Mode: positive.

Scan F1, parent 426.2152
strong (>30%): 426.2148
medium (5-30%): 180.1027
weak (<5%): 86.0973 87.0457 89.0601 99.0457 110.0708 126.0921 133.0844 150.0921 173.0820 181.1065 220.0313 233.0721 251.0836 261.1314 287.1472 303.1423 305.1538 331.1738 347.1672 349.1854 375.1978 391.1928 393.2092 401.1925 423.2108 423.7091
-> Ion formula probably C22H28N5O4+. A better scan would help confirm this. Confidence 0.82. Eluted at 3.6 min.
Peaks:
  86.0973 C5H12N+
  110.0708 C5H8N3+
  126.0921 C7H12NO+
  150.0921 C9H12NO+
  180.1027 C10H14NO2+
  233.0721 C15H9N2O+
  426.2148 C22H28N5O4+ precursor

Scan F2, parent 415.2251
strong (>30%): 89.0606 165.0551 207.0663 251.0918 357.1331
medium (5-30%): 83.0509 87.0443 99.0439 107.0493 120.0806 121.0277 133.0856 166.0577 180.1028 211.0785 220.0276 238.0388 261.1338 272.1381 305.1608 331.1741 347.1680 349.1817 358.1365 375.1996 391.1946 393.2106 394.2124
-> Ion formula probably C23H31N2O5+. A better scan would help confirm this. Confidence 0.65. Eluted at 3.6 min.
Peaks:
  87.0443 C4H7O2+
  99.0439 C5H7O2+
  107.0493 C7H7O+
  120.0806 C8H10N+
  165.0551 C9H9O3+
  180.1028 C10H14NO2+
  207.0663 C11H11O4+
  251.0918 C13H15O5+
  272.1381 C12H20N2O5+•
Ranked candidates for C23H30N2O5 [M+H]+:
  COc1cc(CCC(=O)NCCCCNC(=O)CCc2ccc(O)cc2)ccc1O (in silico), p=0.11
  none of these, p=0.89

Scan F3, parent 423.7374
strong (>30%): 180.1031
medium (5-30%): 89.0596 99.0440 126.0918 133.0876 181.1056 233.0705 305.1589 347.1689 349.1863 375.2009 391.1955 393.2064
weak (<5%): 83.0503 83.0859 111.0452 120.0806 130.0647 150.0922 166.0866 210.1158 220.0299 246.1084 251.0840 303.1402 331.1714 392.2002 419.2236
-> By mass alone: 126.0918 C7H12NO+, 99.0440 C5H7O2+, 89.0596 C4H9O2+. Eluted at 3.6 min.

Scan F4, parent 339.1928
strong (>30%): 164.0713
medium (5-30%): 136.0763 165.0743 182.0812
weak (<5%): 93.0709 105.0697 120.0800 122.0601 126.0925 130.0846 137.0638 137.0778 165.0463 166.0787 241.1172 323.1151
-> Ion formula probably C17H27N2O5+. This ion alone may not settle the call. Confidence 0.60. Eluted at 3.6 min.
Peaks:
  136.0763 C8H10NO+
  164.0713 C9H10NO2+
  182.0812 C9H12NO3+

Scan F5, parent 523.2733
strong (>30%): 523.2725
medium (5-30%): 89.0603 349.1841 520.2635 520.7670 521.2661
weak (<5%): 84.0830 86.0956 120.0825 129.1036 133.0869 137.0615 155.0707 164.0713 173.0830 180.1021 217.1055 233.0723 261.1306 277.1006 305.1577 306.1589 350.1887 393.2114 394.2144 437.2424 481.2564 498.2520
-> By mass alone: 173.0830 C9H9N4+, 155.0707 C8H11O3+, 89.0603 C4H9O2+. Eluted at 3.6 min.

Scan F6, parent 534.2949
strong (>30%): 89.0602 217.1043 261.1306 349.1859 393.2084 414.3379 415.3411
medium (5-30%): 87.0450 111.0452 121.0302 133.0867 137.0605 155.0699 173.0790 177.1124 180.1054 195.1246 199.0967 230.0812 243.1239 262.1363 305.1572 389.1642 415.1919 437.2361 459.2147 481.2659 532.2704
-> By mass alone: 137.0605 C8H9O2+, 133.0867 C6H13O3+, 89.0602 C4H9O2+. Eluted at 3.7 min.

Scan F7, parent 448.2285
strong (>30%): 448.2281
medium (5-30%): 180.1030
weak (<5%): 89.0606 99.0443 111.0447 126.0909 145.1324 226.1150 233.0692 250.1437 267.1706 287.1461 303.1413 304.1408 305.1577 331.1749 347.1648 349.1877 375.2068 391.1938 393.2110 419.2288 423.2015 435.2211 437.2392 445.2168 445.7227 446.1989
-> By mass alone: 111.0447 C6H7O2+, 99.0443 C5H7O2+. Eluted at 3.7 min.

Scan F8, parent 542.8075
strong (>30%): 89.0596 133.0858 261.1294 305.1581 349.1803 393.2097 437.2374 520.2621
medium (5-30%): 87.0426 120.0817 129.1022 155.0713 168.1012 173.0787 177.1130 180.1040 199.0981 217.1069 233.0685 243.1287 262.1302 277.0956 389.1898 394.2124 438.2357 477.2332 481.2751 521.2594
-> By mass alone: 155.0713 C8H11O3+, 133.0858 C6H13O3+, 129.1022 C6H13N2O+, 120.0817 C8H10N+, 89.0596 C4H9O2+. Eluted at 3.7 min.

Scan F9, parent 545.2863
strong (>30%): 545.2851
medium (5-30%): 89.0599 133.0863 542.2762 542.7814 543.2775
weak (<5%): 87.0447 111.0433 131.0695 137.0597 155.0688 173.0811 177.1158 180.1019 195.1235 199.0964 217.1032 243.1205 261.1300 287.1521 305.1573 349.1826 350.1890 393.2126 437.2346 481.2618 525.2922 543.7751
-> By mass alone: 133.0863 C6H13O3+, 89.0599 C4H9O2+, 87.0447 C4H7O2+. Eluted at 3.7 min.

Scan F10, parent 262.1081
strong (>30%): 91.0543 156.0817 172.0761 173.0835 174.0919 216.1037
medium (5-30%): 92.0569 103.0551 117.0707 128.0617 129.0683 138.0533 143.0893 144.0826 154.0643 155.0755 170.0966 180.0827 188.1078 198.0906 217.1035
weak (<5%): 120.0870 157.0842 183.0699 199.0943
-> Likely formula C14H15NO4 ([M+H]+, ion C14H16NO4+). Confidence 0.91. Eluted at 3.7 min.
Peaks:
  91.0543 C7H7+
  103.0551 C8H7+
  117.0707 C9H9+
  156.0817 C11H10N+
  170.0966 C12H12N+ (C2H4O4 lost)
  172.0761 C11H10NO+ (C3H6O3 lost)
  173.0835 C11H11NO+•
  174.0919 C11H12NO+ (C3H4O3 lost)
  188.1078 C12H14NO+ (C2H2O3 lost)

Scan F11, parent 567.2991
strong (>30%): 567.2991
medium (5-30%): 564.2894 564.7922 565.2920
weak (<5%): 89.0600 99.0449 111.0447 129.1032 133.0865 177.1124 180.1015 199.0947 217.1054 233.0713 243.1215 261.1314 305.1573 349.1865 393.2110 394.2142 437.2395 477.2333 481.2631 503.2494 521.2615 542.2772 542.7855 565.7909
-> By mass alone: 133.0865 C6H13O3+, 111.0447 C6H7O2+, 99.0449 C5H7O2+, 89.0600 C4H9O2+. Eluted at 3.7 min.

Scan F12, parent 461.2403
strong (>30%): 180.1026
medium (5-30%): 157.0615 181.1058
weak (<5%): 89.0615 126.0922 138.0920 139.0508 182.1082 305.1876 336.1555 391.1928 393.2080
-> Ranked ion formulas (unconfirmed): C23H33N4O6+, score 0.09. By mass alone: 157.0615 C6H9N2O3+. Eluted at 3.7 min.

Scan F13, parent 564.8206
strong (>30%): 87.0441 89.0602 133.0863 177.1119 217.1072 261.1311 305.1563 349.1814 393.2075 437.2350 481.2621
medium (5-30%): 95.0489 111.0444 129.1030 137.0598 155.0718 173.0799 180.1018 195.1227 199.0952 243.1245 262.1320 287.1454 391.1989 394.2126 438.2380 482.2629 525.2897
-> By mass alone: 133.0863 C6H13O3+, 129.1030 C6H13N2O+, 111.0444 C6H7O2+, 95.0489 C6H7O+, 89.0602 C4H9O2+, 87.0441 C4H7O2+. Eluted at 3.7 min.

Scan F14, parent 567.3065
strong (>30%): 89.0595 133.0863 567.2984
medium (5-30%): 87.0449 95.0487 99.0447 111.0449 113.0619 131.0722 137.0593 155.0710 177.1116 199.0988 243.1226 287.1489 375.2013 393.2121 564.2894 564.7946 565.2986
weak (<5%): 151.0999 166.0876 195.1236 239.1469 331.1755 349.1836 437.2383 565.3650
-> By mass alone: 155.0710 C8H11O3+, 133.0863 C6H13O3+, 111.0449 C6H7O2+, 99.0447 C5H7O2+, 89.0595 C4H9O2+. Eluted at 3.8 min.

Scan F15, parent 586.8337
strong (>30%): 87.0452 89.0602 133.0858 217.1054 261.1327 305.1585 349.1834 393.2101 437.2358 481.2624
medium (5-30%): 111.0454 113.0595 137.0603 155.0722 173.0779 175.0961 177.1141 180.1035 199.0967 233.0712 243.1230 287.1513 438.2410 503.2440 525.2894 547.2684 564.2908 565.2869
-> By mass alone: 137.0603 C8H9O2+, 89.0602 C4H9O2+. Eluted at 3.8 min.

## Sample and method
Organism or sample type: Homo sapiens
Acquired on: maXis
Study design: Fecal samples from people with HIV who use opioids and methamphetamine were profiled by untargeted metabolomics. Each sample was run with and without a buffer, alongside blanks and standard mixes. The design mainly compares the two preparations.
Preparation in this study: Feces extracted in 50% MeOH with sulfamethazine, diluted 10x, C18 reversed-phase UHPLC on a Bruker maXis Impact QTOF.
Treatment: no buffer
Method: C18 RP-UHPLC, Bruker maXis Impact
Material: feces
Clinical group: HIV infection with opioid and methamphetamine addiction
Extract: 50% methanol
Dataset: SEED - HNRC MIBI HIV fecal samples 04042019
